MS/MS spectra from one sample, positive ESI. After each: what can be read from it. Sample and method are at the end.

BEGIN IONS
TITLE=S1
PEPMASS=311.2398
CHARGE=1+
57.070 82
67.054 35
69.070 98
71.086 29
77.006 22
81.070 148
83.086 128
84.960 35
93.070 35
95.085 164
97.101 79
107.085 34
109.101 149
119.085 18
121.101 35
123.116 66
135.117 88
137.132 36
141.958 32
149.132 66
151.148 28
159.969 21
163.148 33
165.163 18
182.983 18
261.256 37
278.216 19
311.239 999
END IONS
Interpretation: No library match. Candidate ion formulas, none certain: C19H35OS+ (89% of fragment height). Fragments with one fitting formula: 165.163 C12H21+, 163.148 C12H19+, 151.148 C11H19+, 149.132 C11H17+, 137.132 C10H17+, 135.117 C10H15+, 123.116 C9H15+, 121.101 C9H13+, 109.101 C8H13+, 107.085 C8H11+, 97.101 C7H13+, 95.085 C7H11+, 93.070 C7H9+, 83.086 C6H11+, 81.070 C6H9+, 71.086 C5H11+, 69.070 C5H9+, 67.054 C5H7+, 57.070 C4H9+. tR 7.3 min.

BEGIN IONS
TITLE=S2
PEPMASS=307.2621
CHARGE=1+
55.055 183 C4H7+
57.070 152 C4H9+
67.055 612 C5H7+
69.070 322 C5H9+
81.070 788 C6H9+
83.086 395 C6H11+
93.070 272 C7H9+
95.086 967 C7H11+
97.065 207 C6H9O+
97.101 223 C7H13+
107.085 292 C8H11+
109.101 509 C8H13+
111.081 181 C7H11O+
119.085 174 C9H11+
121.101 458 C9H13+
123.116 252 C9H15+
133.101 160 C10H13+
135.117 299 C10H15+
145.101 168 C11H13+
149.133 197 C11H17+
159.117 715 C12H15+
177.128 269 C12H17O+
239.179 352
247.206 190 C17H27O+ (C3H8O lost)
257.190 477
275.200 999
289.253 227 C20H33O+ (H2O lost)
307.261 494 precursor
END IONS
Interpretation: The ion is C20H35O2+. tR 7.3 min.

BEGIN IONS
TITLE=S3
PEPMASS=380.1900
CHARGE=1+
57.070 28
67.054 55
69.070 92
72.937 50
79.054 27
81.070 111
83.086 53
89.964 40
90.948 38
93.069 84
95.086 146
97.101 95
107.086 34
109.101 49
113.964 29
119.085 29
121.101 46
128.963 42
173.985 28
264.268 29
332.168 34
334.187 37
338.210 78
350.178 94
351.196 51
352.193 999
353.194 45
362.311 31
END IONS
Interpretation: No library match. Candidate ion formulas, none certain: C20H30NO4S+ (70% of fragment height). Fragments with one fitting formula: 97.101 C7H13+, 95.086 C7H11+, 93.069 C7H9+, 83.086 C6H11+, 81.070 C6H9+, 69.070 C5H9+, 67.054 C5H7+. tR 7.3 min.

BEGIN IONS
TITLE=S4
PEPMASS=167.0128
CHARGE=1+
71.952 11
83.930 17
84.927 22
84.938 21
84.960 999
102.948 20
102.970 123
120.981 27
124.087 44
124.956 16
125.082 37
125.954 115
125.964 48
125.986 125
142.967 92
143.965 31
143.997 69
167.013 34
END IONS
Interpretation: Reads as inorganic or metal-containing ion. tR 7.2 min.

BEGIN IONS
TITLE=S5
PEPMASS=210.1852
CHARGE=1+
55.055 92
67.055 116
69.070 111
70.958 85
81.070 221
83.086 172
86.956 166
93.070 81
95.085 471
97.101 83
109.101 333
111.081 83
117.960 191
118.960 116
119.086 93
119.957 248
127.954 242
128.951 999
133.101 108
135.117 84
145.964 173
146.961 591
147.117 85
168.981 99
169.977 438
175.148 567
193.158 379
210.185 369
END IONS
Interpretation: The ion is C13H24NO+. Much of the strong signal is not assigned to this ion. tR 7.3 min.

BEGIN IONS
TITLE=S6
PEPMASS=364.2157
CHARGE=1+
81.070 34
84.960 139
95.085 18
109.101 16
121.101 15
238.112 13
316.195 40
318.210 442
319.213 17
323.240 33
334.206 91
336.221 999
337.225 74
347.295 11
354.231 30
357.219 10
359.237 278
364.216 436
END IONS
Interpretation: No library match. Candidate ion formulas, none certain: C17H34NO5S+ (58% of fragment height). Mass differences fit CO to 336.221, CH2O2 to 318.210. tR 7.3 min.

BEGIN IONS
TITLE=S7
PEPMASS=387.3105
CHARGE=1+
50.919 31
55.055 61 C4H7+
57.034 831 C3H5O+
57.070 481 C4H9+
67.055 207 C5H7+
69.070 169 C5H9+
71.086 360 C5H11+
75.044 999 C3H7O2+
81.070 413 C6H9+
83.086 368 C6H11+
85.101 343 C6H13+
87.044 44 C4H7O2+
95.085 565 C7H11+
96.089 54
97.101 262 C7H13+
109.101 332 C8H13+
123.116 90 C9H15+
131.070 288 C6H11O3+
149.132 41 C11H17+
161.133 49 C12H17+
239.237 156 C16H31O+
247.061 38
342.178 184
346.226 38
352.260 40
360.188 199
END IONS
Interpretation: Ion C22H43O5+, likely [M+H]+ of C22H42O5; structure open. tR 7.3 min.

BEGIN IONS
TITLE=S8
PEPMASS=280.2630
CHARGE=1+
55.055 241 C4H7+
57.070 252 C4H9+
67.055 434 C5H7+
69.070 562 C5H9+
81.070 856 C6H9+
83.086 599 C6H11+
93.070 209 C7H9+
95.085 999 C7H11+
97.101 473 C7H13+
100.076 201 C5H10NO+
107.085 215 C8H11+
109.101 698 C8H13+
114.091 229 C6H12NO+
119.085 211 C9H11+
121.101 317 C9H13+
123.117 391 C9H15+
133.101 317 C10H13+
135.117 238 C10H15+
137.132 177 C10H17+
147.117 277 C11H15+
149.132 244 C11H17+
161.132 236
163.148 203 C12H19+
165.164 181 C12H21+
175.148 177
245.226 798 C18H29+ (H2O + NH3 lost)
263.237 933 C18H31O+ (NH3 lost)
280.263 767 precursor
END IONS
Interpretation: The ion is C18H34NO+. Class: Fatty Acyls. tR 7.3 min.

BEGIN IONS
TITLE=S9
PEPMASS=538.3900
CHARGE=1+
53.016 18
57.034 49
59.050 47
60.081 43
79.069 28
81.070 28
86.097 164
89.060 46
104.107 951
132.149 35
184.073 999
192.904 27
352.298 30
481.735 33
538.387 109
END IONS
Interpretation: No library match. Candidate ion formulas, none certain: C34H52NO4+ (81% of fragment height). Fragments with one fitting formula: 104.107 C5H14NO+, 86.097 C5H12N+. Often a marker: 104.107 (choline); isomers are possible. tR 7.2 min.

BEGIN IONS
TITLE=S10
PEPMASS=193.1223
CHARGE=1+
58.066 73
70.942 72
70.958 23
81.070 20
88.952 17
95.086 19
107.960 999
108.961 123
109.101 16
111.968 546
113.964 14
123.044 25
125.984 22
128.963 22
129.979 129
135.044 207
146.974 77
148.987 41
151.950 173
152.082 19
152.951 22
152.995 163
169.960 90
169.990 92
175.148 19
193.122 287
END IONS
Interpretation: Ion formula probably C12H17O2+. The call may need more than this one scan. Much of the strong signal is not assigned to this ion. tR 7.2 min.

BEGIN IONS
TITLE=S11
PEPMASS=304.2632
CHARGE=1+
58.066 304 C3H8N+
67.055 43 C5H7+
69.070 34
81.070 102 C6H9+
84.960 85
91.054 999 C7H7+
93.070 80 C7H9+
95.086 101 C7H11+
105.070 43 C8H9+
107.086 96 C8H11+
119.086 110 C9H11+
121.101 142 C9H13+
133.101 109 C10H13+
135.117 118 C10H15+
149.133 84 C11H17+
161.132 41 C12H17+
163.148 67 C12H19+
175.148 40
189.163 39
199.064 141
212.237 503 C14H30N+ (C6H4O lost)
217.075 39
241.111 211
245.226 68 C18H29+ (C2H5NO lost)
259.122 68
263.237 38
287.236 203 C20H31O+ (NH3 lost)
304.264 369 precursor
END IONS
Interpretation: The ion is C20H34NO+. A better scan would help confirm this. tR 7.2 min.

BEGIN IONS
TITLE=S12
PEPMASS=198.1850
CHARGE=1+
55.055 120 C4H7+
57.070 91 C4H9+
69.070 149 C5H9+
74.097 54 C4H12N+
74.931 100
74.938 112
81.070 136 C6H9+
83.086 348 C6H11+
86.060 53 C4H8NO+
91.054 161 C7H7+
93.070 55 C7H9+
95.086 105 C7H11+
97.065 91 C6H9O+
97.101 232 C7H13+
100.076 115 C5H10NO+ (C7H14 lost)
107.086 124 C8H11+ (C4H13NO lost)
109.101 47 C8H13+ (C4H11NO lost)
111.080 96 C7H11O+ (C5H13N lost)
114.091 105 C6H12NO+ (C6H12 lost)
115.964 999
121.101 92 C9H13+ (C3H11NO lost)
125.096 82 C8H13O+ (C4H11N lost)
128.107 65 C7H14NO+ (C5H10 lost)
133.975 220
156.991 239
163.148 352 C12H19+ (H2O + NH3 lost)
181.159 203 C12H21O+ (NH3 lost)
198.185 301 precursor
END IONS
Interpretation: The ion is C12H24NO+. tR 7.3 min.

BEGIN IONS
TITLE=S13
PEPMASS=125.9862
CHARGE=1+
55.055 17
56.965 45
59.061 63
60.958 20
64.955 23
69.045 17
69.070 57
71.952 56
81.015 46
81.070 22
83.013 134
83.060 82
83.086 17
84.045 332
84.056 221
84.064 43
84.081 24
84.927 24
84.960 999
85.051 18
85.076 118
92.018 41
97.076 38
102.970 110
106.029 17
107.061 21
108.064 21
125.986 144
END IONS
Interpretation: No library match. No formula scored well. tR 7.2 min.

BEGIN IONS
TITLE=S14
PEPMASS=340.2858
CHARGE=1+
55.055 75 C4H7+
57.070 81 C4H9+
60.045 305 C2H6NO+
67.054 95 C5H7+
69.070 207 C5H9+
75.026 35
81.070 135 C6H9+
83.086 195 C6H11+
93.037 91
93.070 69 C7H9+
95.085 147 C7H11+
97.101 145 C7H13+
107.086 59 C8H11+
109.101 109 C8H13+
111.117 77 C8H15+
116.052 32
121.101 89 C9H13+
133.101 30 C10H13+
142.159 70 C9H20N+
147.117 29 C11H15+
151.112 28 C10H15O+
161.132 29 C12H17+
263.237 84 C18H31O+ (C2H7NO2 lost)
280.263 265 C18H34NO+ (C2H4O2 lost)
298.274 497 C18H36NO2+ (C2H2O lost)
299.240 37
322.275 28 C20H36NO2+ (H2O lost)
340.285 999 precursor
END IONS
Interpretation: Ion C20H38NO3+, likely [M+H]+ of C20H37NO3; structure open. Class: Fatty Acyls. tR 7.2 min.

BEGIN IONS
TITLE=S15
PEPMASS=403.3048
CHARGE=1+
55.055 118 C4H7+
57.034 209 C3H5O+
57.070 450 C4H9+
61.029 96 C2H5O2+
67.055 158 C5H7+
69.034 999 C4H5O+
69.070 129 C5H9+
71.086 517 C5H11+
81.034 200 C5H5O+
81.070 301 C6H9+
83.049 539 C5H7O+
83.085 245 C6H11+
85.029 330 C4H5O2+
85.101 420 C6H13+
87.044 141 C4H7O2+
91.039 118 C3H7O3+
95.086 550 C7H11+
97.101 133 C7H13+
99.044 172 C5H7O2+
109.101 307 C8H13+
111.044 529 C6H7O2+
123.117 125 C9H15+
129.055 871 C6H9O3+
137.133 45 C10H17+
147.065 120 C6H11O4+
239.237 197 C16H31O+
321.210 94
385.297 111
END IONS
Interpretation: [M+H]+ of C22H42O6; a weak lead is Span 40, CCCCCCCCCCCCCCCC(=O)OCC(O)C1OCC(O)C1O or something close to it. Class: Fatty Acyls. tR 7.3 min.
Ranked candidates: Span 40, CCCCCCCCCCCCCCCC(=O)OCC(O)C1OCC(O)C1O as [M+H]+: 0.66; CCCCCCCCCCCCCCCC(=O)OC(C(O)CO)C(O)C(O)CO as [M+H-H2O]+: 0.07; CCCCCCCCCCCCCCCC(=O)OC(CO)C(O)C(O)C(O)CO as [M+H-H2O]+: 0.06; 2,3,4,5,6-pentahydroxyhexyl hexadecanoate, CCCCCCCCCCCCCCCC(=O)OCC(O)C(O)C(O)C(O)CO as [M+H-H2O]+: 0.05; CCCCCCCCCCCCCCCC(=O)OC(CO)C1OCC(O)C1O as [M+H]+: 0.04; something else: 0.12

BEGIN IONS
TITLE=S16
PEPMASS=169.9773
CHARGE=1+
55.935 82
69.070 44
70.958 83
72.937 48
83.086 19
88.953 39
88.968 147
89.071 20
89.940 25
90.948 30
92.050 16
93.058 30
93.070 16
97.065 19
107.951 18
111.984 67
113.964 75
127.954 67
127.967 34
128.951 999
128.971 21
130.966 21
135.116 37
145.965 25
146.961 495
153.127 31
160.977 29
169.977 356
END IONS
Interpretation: Reads as inorganic or metal-containing ion. tR 7.3 min.

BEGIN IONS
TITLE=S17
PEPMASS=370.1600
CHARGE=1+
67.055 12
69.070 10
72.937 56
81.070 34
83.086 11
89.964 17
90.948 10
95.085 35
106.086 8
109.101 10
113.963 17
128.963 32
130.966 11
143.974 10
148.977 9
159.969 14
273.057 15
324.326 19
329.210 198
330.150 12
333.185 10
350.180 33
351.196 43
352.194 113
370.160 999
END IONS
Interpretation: Probably not a sample metabolite as such: iron adduct ion, FeC18H33NOCl+. tR 7.3 min.

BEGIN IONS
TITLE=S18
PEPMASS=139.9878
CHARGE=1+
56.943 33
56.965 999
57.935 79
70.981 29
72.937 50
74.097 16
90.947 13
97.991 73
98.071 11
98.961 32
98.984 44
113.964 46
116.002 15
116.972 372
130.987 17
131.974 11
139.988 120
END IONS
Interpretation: Reads as inorganic or metal-containing ion. tR 7.2 min.

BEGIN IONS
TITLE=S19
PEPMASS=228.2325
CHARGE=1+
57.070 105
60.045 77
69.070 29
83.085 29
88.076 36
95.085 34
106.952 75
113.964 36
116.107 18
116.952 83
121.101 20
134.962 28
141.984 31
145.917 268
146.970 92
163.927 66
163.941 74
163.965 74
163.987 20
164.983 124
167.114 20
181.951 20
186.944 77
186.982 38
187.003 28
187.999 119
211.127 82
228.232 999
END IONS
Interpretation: Ion formula probably C14H30NO+. A better scan would help confirm this. tR 7.2 min.

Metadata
Organism: Mus musculus
Mass spectrometer: Q Exactive
Material: serum
Treatment: control (no sleep deprivation)
Strain: C57BL/6N
Health: healthy
Extract: methanol-water (4:1)
Method: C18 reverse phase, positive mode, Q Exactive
Dataset: ONR Primary - plasma
